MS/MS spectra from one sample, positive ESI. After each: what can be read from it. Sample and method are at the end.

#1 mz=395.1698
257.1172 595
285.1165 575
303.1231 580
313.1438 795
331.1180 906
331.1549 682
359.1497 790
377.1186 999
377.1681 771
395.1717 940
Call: Likely formula C20H26O8 ([M+H]+, ion C20H27O8+). Retention 4.5 min.
Peak assignments: m/z 395.1717 precursor | m/z 359.1497 C20H23O6+ loss of 2 H2O | m/z 331.1549 C19H23O5+ loss of CH2O2 + H2O | m/z 331.1180 C18H19O6+ loss of C2H8O2 | m/z 313.1438 C19H21O4+ loss of CH6O4 | m/z 303.1231 C17H19O5+ loss of C3H8O3 | m/z 257.1172 C16H17O3+

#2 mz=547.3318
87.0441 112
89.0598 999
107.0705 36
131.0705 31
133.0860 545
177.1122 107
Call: [M+H]+ of C24H50O13, probably dodecaethylene glycol, OCCOCCOCCOCCOCCOCCOCCOCCOCCOCCOCCOCCO. Retention 4.5 min.
Peak assignments: m/z 177.1122 C8H17O4+ from *CCOCCOCCOCCO | m/z 133.0860 C6H13O3+ from *CCOCCOCCO | m/z 89.0598 C4H9O2+ from *CCOCCO | m/z 87.0441 C4H7O2+
Possible structures for C24H50O13 [M+H]+ (probability): dodecaethylene glycol, OCCOCCOCCOCCOCCOCCOCCOCCOCCOCCOCCOCCO 84% | not listed 16%

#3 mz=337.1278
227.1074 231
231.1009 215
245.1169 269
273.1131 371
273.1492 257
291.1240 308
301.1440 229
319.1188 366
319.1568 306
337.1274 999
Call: Ion formula probably C17H21O7+. Retention 4.6 min.
Peak assignments: m/z 337.1274 precursor | m/z 319.1188 C17H19O6+ loss of H2O | m/z 273.1131 C16H17O4+ loss of CH2O2 + H2O | m/z 245.1169 C15H17O3+ loss of C2H4O4 | m/z 231.1009 C14H15O3+ | m/z 227.1074 C15H15O2+

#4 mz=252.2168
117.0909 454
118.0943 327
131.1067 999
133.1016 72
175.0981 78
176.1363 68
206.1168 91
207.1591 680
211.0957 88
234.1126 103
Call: Ion formula probably C12H30NO4+. Retention 4.6 min.
Peak assignments: m/z 207.1591 C10H23O4+ loss of C2H7N | m/z 133.1016 C10H13+ | m/z 131.1067 C7H15O2+ | m/z 117.0909 C6H13O2+

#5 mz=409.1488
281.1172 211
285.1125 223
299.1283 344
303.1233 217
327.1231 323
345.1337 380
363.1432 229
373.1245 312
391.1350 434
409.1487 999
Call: The ion is C20H25O9+. Retention 4.6 min.
Peak assignments: m/z 409.1487 precursor | m/z 363.1432 C19H23O7+ loss of CH2O2 | m/z 345.1337 C19H21O6+ loss of CH2O2 + H2O | m/z 327.1231 C19H19O5+ loss of CH6O4 | m/z 303.1233 C17H19O5+ | m/z 299.1283 C18H19O4+ | m/z 285.1125 C17H17O4+ | m/z 281.1172 C18H17O3+

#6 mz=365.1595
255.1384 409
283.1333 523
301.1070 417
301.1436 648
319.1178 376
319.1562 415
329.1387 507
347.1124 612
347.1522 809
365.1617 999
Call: Likely formula C19H24O7 ([M+H]+, ion C19H25O7+). Retention 4.6 min.
Peak assignments: m/z 365.1617 precursor | m/z 329.1387 C19H21O5+ loss of 2 H2O | m/z 319.1178 C17H19O6+ loss of C2H6O | m/z 301.1436 C18H21O4+ loss of CH2O2 + H2O | m/z 301.1070 C17H17O5+ loss of C2H8O2 | m/z 283.1333 C18H19O3+ loss of CH6O4 | m/z 255.1384 C17H19O2+

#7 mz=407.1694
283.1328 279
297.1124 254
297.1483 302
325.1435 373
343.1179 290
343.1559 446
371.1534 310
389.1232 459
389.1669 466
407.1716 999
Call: Likely formula C21H26O8 ([M+H]+, ion C21H27O8+). Retention 4.6 min.
Peak assignments: m/z 407.1716 precursor | m/z 343.1179 C19H19O6+ loss of C2H8O2 | m/z 325.1435 C20H21O4+ loss of CH6O4 | m/z 297.1483 C19H21O3+ | m/z 297.1124 C18H17O4+ | m/z 283.1328 C18H19O3+

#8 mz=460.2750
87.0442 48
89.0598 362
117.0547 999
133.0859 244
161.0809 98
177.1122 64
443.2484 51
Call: [M+NH4]+ of C19H38O11, probably COC(=O)COCCOCCOCCOCCOCCOCCOCCOCCO. Retention 4.6 min.
Peak assignments: m/z 443.2484 C19H39O11+ loss of NH3 | m/z 177.1122 C8H17O4+ from *CCOCCOCCOCCO | m/z 161.0809 C7H13O4+ | m/z 133.0859 C6H13O3+ from *CCOCCOCCO | m/z 117.0547 C5H9O3+ | m/z 89.0598 C4H9O2+ from *CCOCCO | m/z 87.0442 C4H7O2+
Possible structures for C19H38O11 [M+NH4]+ (probability): COC(=O)COCCOCCOCCOCCOCCOCCOCCOCCO 74% | O=C(O)CCOCCOCCOCCOCCOCCOCCOCCOCCO 5% | not listed 21%

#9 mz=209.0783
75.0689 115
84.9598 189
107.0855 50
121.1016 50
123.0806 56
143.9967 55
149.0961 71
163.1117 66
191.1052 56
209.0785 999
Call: The ion is C9H14NaO4+. Another ion of the same compound would help confirm this. Retention 4.7 min.

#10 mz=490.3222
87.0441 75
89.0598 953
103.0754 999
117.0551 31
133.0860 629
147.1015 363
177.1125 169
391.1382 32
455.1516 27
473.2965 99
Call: [M+NH4]+ of C21H44O11, probably COCCOCCOCCOCCOCCOCCOCCOCCOCCOCCO. Class: Organooxygen compounds. Retention 4.7 min.
Peak assignments: m/z 473.2965 C21H45O11+ loss of NH3 | m/z 177.1125 C8H17O4+ | m/z 147.1015 C7H15O3+ from *CCOCCOCCOC | m/z 133.0860 C6H13O3+ | m/z 103.0754 C5H11O2+ from *CCOCCOC | m/z 89.0598 C4H9O2+ | m/z 87.0441 C4H7O2+
Possible structures for C21H44O11 [M+NH4]+ (probability): COCCOCCOCCOCCOCCOCCOCCOCCOCCOCCO 75% | not listed 25%

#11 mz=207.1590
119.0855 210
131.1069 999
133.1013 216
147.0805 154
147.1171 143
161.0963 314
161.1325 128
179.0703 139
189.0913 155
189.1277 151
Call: Likely formula C10H22O4 ([M+H]+, ion C10H23O4+). Retention 4.8 min.

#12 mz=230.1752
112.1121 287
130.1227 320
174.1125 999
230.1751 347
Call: [M+H]+ of C12H23NO3, probably Icaridin, CCC(C)OC(=O)N1CCCCC1CCO. Retention 4.8 min.
Peak assignments: m/z 230.1751 precursor | m/z 174.1125 C8H16NO3+ from *OC(=O)N1CCCCC1CCO | m/z 130.1227 C7H16NO+ from *N1CCCCC1CCO | m/z 112.1121 C7H14N+
Possible structures for C12H23NO3 [M+H]+ (probability): Icaridin, CCC(C)OC(=O)N1CCCCC1CCO 81% | not listed 19%

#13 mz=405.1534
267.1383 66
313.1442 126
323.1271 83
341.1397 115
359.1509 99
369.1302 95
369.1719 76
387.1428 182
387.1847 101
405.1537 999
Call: Ion formula probably C21H25O8+. This scan alone may not settle the call. Retention 4.8 min.
Peak assignments: m/z 405.1537 precursor | m/z 387.1428 C21H23O7+ loss of H2O | m/z 323.1271 C20H19O4+ loss of CH6O4 | m/z 313.1442 C19H21O4+ loss of C2H4O4 | m/z 267.1383 C18H19O2+

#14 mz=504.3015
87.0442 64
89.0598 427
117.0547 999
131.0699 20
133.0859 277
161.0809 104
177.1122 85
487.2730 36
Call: [M+NH4]+ of C21H42O12, probably COC(=O)COCCOCCOCCOCCOCCOCCOCCOCCOCCO. Retention 4.8 min.
Peak assignments: m/z 177.1122 C8H17O4+ from *CCOCCOCCOCCO | m/z 161.0809 C7H13O4+ | m/z 133.0859 C6H13O3+ from *CCOCCOCCO | m/z 117.0547 C5H9O3+ | m/z 89.0598 C4H9O2+ from *CCOCCO | m/z 87.0442 C4H7O2+
Possible structures for C21H42O12 [M+NH4]+ (probability): COC(=O)COCCOCCOCCOCCOCCOCCOCCOCCOCCO 79% | not listed 21%

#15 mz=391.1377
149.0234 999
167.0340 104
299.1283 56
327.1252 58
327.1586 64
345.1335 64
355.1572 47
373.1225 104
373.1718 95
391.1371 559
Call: Ion formula probably C20H23O8+. Another ion of the same compound would help confirm this. Retention 4.9 min.
Peak assignments: m/z 391.1371 precursor | m/z 345.1335 C19H21O6+ loss of CH2O2 | m/z 299.1283 C18H19O4+ loss of C2H4O4 | m/z 167.0340 C8H7O4+ | m/z 149.0234 C8H5O3+

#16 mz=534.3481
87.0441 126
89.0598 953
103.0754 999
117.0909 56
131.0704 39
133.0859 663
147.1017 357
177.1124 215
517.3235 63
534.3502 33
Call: [M+NH4]+ of C23H48O12, probably COCCOCCOCCOCCOCCOCCOCCOCCOCCOCCOCCO. Retention 4.9 min.
Peak assignments: m/z 534.3502 precursor | m/z 517.3235 C23H49O12+ loss of NH3 | m/z 177.1124 C8H17O4+ | m/z 147.1017 C7H15O3+ from *CCOCCOCCOC | m/z 133.0859 C6H13O3+ | m/z 117.0909 C6H13O2+ | m/z 103.0754 C5H11O2+ from *CCOCCOC | m/z 89.0598 C4H9O2+ | m/z 87.0441 C4H7O2+
Possible structures for C23H48O12 [M+NH4]+ (probability): COCCOCCOCCOCCOCCOCCOCCOCCOCCOCCOCCO 77% | not listed 23%

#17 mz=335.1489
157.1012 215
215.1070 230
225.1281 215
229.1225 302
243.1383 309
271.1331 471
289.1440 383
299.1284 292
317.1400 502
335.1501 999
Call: Likely formula C18H22O6 ([M+H]+, ion C18H23O6+). Retention 4.9 min.
Peak assignments: m/z 335.1501 precursor | m/z 299.1284 C18H19O4+ loss of 2 H2O | m/z 289.1440 C17H21O4+ loss of CH2O2 | m/z 271.1331 C17H19O3+ loss of CH2O2 + H2O | m/z 243.1383 C16H19O2+ loss of C2H4O4 | m/z 229.1225 C15H17O2+ | m/z 225.1281 C16H17O+ | m/z 215.1070 C14H15O2+ | m/z 157.1012 C12H13+

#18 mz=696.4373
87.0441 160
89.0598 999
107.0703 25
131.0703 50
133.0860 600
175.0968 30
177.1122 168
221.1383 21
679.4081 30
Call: [M+NH4]+ of C30H62O16, probably HO-PEG15-OH, OCCOCCOCCOCCOCCOCCOCCOCCOCCOCCOCCOCCOCCOCCOCCO. Retention 4.9 min.
Peak assignments: m/z 177.1122 C8H17O4+ from *CCOCCOCCOCCO | m/z 133.0860 C6H13O3+ from *CCOCCOCCO | m/z 131.0703 C6H11O3+ | m/z 89.0598 C4H9O2+ from *CCOCCO | m/z 87.0441 C4H7O2+
Possible structures for C30H62O16 [M+NH4]+ (probability): HO-PEG15-OH, OCCOCCOCCOCCOCCOCCOCCOCCOCCOCCOCCOCCOCCOCCOCCO 89% | not listed 11%

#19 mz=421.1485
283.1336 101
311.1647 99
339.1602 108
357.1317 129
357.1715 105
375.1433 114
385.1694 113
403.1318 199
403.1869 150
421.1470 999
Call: The ion is C21H25O9+. Retention 5.0 min.
Peak assignments: m/z 421.1470 precursor | m/z 375.1433 C20H23O7+ loss of CH2O2 | m/z 283.1336 C18H19O3+

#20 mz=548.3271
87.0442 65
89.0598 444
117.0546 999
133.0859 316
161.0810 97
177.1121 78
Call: [M+NH4]+ of C23H46O13, probably COC(=O)COCCOCCOCCOCCOCCOCCOCCOCCOCCOCCO. Class: Carboxylic acids and derivatives. Retention 5.0 min.
Peak assignments: m/z 177.1121 C8H17O4+ from *CCOCCOCCOCCO | m/z 161.0810 C7H13O4+ | m/z 133.0859 C6H13O3+ from *CCOCCOCCO | m/z 117.0546 C5H9O3+ | m/z 89.0598 C4H9O2+ from *CCOCCO | m/z 87.0442 C4H7O2+
Possible structures for C23H46O13 [M+NH4]+ (probability): COC(=O)COCCOCCOCCOCCOCCOCCOCCOCCOCCOCCO 73% | O=C(O)CCOCCOCCOCCOCCOCCOCCOCCOCCOCCOCCO 4% | not listed 23%

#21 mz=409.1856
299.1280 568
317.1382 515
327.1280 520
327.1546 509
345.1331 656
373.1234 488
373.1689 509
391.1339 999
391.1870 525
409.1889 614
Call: Likely formula C21H28O8 ([M+H]+, ion C21H29O8+). Retention 5.0 min.
Peak assignments: m/z 409.1889 precursor | m/z 345.1331 C19H21O6+ loss of C2H8O2 | m/z 317.1382 C18H21O5+ loss of C3H8O3 | m/z 299.1280 C18H19O4+

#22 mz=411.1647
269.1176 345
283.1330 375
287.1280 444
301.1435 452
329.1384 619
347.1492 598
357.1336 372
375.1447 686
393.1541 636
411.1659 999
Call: Tentatively Bruceine D, CC1=CC(=O)C(O)C2(C)C1CC1OC(=O)C(O)C3(O)C4(C)OCC13C2C(O)C4O or a related isomer (C20H26O9, [M+H]+). Retention 5.0 min.
Peak assignments: m/z 411.1659 precursor | m/z 393.1541 C20H25O8+ loss of H2O | m/z 375.1447 C20H23O7+ loss of 2 H2O | m/z 357.1336 C20H21O6+ loss of 3 H2O | m/z 347.1492 C19H23O6+ loss of CH2O2 + H2O | m/z 329.1384 C19H21O5+ loss of CH6O4 | m/z 301.1435 C18H21O4+ | m/z 287.1280 C17H19O4+ | m/z 283.1330 C18H19O3+ | m/z 269.1176 C17H17O3+

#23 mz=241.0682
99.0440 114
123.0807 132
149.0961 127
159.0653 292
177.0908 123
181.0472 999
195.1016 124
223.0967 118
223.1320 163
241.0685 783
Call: Tentatively triacetin, CC(=O)OCC(COC(C)=O)OC(C)=O (C9H14O6, [M+Na]+). Retention 5.1 min.
Peak assignments: m/z 241.0685 precursor | m/z 181.0472 C7H10NaO4+ loss of C2H4O2 | m/z 159.0653 C7H11O4+ loss of C2H3NaO2 | m/z 123.0807 C8H11O+ | m/z 99.0440 C5H7O2+
Possible structures for C9H14O6 [M+Na]+ (probability): triacetin, CC(=O)OCC(COC(C)=O)OC(C)=O 57% | 3-acetyloxy-2-(acetyloxymethyl)-2-methylpropanoic acid, CC(=O)OCC(C)(COC(C)=O)C(=O)O 4% | not listed 39%

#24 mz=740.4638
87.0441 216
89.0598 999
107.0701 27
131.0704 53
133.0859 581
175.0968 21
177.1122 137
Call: [M+NH4]+ of C32H66O17, probably HO-PEG16-OH, OCCOCCOCCOCCOCCOCCOCCOCCOCCOCCOCCOCCOCCOCCOCCOCCO. Retention 5.1 min.
Peak assignments: m/z 177.1122 C8H17O4+ from *CCOCCOCCOCCO | m/z 133.0859 C6H13O3+ from *CCOCCOCCO | m/z 131.0704 C6H11O3+ | m/z 89.0598 C4H9O2+ from *CCOCCO | m/z 87.0441 C4H7O2+
Possible structures for C32H66O17 [M+NH4]+ (probability): HO-PEG16-OH, OCCOCCOCCOCCOCCOCCOCCOCCOCCOCCOCCOCCOCCOCCOCCOCCO 84% | not listed 16%

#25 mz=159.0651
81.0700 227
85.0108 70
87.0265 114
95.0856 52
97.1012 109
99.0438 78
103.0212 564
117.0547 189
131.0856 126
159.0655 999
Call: Likely formula C7H10O4 ([M+H]+, ion C7H11O4+). Retention 5.1 min.

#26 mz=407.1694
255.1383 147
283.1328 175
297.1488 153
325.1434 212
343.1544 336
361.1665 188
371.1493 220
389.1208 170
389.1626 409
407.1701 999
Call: Likely formula C21H26O8 ([M+H]+, ion C21H27O8+). Retention 5.1 min.
Peak assignments: m/z 407.1701 precursor | m/z 371.1493 C21H23O6+ loss of 2 H2O | m/z 343.1544 C20H23O5+ loss of CH2O2 + H2O | m/z 325.1434 C20H21O4+ loss of CH6O4 | m/z 297.1488 C19H21O3+ | m/z 283.1328 C18H19O3+ | m/z 255.1383 C17H19O2+

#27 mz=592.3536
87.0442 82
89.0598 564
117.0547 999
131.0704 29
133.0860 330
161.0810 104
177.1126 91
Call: [M+NH4]+ of C25H50O14, probably COC(=O)COCCOCCOCCOCCOCCOCCOCCOCCOCCOCCOCCO. Class: Carboxylic acids and derivatives. Retention 5.2 min.
Peak assignments: m/z 177.1126 C8H17O4+ from *CCOCCOCCOCCO | m/z 161.0810 C7H13O4+ | m/z 133.0860 C6H13O3+ from *CCOCCOCCO | m/z 117.0547 C5H9O3+ | m/z 89.0598 C4H9O2+ from *CCOCCO | m/z 87.0442 C4H7O2+
Possible structures for C25H50O14 [M+NH4]+ (probability): COC(=O)COCCOCCOCCOCCOCCOCCOCCOCCOCCOCCOCCO 74% | not listed 26%

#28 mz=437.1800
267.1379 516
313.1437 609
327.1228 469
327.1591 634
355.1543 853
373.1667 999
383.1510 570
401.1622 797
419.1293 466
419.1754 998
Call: The ion is C22H29O9+. This scan alone may not settle the call. Retention 5.2 min.
Peak assignments: m/z 355.1543 C21H23O5+ loss of CH6O4 | m/z 327.1591 C20H23O4+ | m/z 327.1228 C19H19O5+ | m/z 313.1437 C19H21O4+ | m/z 267.1379 C18H19O2+

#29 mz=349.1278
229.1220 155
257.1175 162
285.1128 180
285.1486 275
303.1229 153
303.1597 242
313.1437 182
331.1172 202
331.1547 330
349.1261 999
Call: Losses from the precursor: H2O to 331.1172, CH2O2 to 303.1229, CH2O2 + H2O to 285.1128. Retention 5.2 min.

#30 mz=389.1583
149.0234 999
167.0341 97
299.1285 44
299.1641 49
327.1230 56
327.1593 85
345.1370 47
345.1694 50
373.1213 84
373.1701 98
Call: Ion formula probably C19H26NaO7+. This scan alone may not settle the call. Retention 5.2 min.
Peak assignments: m/z 299.1285 C18H19O4+ loss of CH7NaO3 | m/z 167.0341 C8H7O4+ | m/z 149.0234 C8H5O3+

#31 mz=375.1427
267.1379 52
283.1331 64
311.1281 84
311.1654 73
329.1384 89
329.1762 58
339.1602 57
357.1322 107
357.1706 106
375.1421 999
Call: Ion formula probably C20H23O7+. Retention 5.3 min.
Peak assignments: m/z 375.1421 precursor | m/z 357.1322 C20H21O6+ loss of H2O | m/z 329.1384 C19H21O5+ loss of CH2O2 | m/z 311.1281 C19H19O4+ loss of CH2O2 + H2O | m/z 283.1331 C18H19O3+ loss of C2H4O4 | m/z 267.1379 C18H19O2+

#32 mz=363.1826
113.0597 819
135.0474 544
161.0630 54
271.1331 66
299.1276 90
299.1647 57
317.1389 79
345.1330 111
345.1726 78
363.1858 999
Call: Fragments with one fitting formula: 113.0597 C6H9O2+. Retention 5.4 min.

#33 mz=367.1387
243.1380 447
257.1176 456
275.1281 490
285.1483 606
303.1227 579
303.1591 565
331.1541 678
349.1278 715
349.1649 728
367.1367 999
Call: Likely formula C18H22O8 ([M+H]+, ion C18H23O8+). Retention 5.4 min.
Peak assignments: m/z 367.1367 precursor | m/z 349.1278 C18H21O7+ loss of H2O | m/z 303.1227 C17H19O5+ loss of CH2O2 + H2O | m/z 275.1281 C16H19O4+ loss of C2H4O4 | m/z 257.1176 C16H17O3+ | m/z 243.1380 C16H19O2+

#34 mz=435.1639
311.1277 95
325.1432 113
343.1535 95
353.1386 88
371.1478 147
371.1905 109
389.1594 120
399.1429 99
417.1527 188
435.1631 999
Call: Ion formula probably C22H27O9+. Retention 5.4 min.
Peak assignments: m/z 435.1631 precursor | m/z 399.1429 C22H23O7+ loss of 2 H2O | m/z 389.1594 C21H25O7+ loss of CH2O2 | m/z 371.1478 C21H23O6+ loss of CH2O2 + H2O | m/z 353.1386 C21H21O5+ loss of CH6O4 | m/z 343.1535 C20H23O5+ loss of C2H4O4 | m/z 325.1432 C20H21O4+ | m/z 311.1277 C19H19O4+

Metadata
Source given for the study: environmental samples
Acquired on: Q Exactive
Study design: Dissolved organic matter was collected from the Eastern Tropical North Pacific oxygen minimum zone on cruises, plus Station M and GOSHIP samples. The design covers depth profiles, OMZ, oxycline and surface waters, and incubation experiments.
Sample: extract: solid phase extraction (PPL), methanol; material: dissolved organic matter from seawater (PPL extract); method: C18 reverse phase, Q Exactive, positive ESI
Dataset: Lab ETNP 2017 and 2018
